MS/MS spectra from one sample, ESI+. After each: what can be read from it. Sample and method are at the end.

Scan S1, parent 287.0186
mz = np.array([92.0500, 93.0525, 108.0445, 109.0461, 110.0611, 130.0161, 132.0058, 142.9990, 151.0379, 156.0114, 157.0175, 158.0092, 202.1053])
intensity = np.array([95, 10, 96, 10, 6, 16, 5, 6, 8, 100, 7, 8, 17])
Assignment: Fragments with one fitting formula: 108.0445 C6H6NO+. Retention 2.7 min.

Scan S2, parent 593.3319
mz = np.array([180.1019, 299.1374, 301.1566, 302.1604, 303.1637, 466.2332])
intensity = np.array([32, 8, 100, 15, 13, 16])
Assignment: C33H45N4O6+; most likely C33H44N4O6 as [M+H]+. No structure assigned. Retention 5.1 min.

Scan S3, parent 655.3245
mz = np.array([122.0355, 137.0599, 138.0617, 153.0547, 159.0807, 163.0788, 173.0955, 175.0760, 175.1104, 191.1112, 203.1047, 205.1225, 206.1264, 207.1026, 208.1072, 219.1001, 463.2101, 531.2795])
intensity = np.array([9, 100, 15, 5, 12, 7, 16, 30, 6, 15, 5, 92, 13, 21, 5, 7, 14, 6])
label = ["", "C8H9O2+", "", "C8H9O3+", "C11H11O+", "", "C12H13O+", "C11H11O2+", "", "", "", "C13H17O2+", "", "C12H15O3+", "", "", "", ""]
Assignment: Best ion formula, uncertain: C40H47O8+. Retention 5.9 min.
Chance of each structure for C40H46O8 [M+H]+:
  CCCc1cc(OC)c2c(c1)C(C)C(c1cc(OC)c(O)c(-c3cc(C4Oc5c(OC)cc(CCC)cc5C4C)cc(OC)c3O)c1)O2: 18%
  Argenteane, COc1cc(CC(C)C(C)Cc2ccc3c(c2)OCO3)cc(-c2cc(CC(C)C(C)Cc3ccc4c(c3)OCO4)cc(OC)c2O)c1O: 6%
  other: 76%

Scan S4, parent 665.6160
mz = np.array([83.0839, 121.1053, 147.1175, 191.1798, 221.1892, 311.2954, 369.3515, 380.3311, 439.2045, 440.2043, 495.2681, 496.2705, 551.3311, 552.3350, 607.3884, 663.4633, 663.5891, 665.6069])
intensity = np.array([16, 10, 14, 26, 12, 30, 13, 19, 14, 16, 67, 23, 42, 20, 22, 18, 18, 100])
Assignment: Fragments with one fitting formula: 147.1175 C11H15+. Retention 8.1 min.

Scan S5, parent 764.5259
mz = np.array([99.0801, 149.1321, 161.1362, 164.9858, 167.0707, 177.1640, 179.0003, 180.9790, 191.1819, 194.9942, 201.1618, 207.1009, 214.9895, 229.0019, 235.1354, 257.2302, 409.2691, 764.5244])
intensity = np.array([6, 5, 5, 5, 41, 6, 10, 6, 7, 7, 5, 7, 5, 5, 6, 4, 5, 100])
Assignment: Fragments with one fitting formula: 167.0707 C9H11O3+, 99.0801 C6H11O+. Retention 9.6 min.
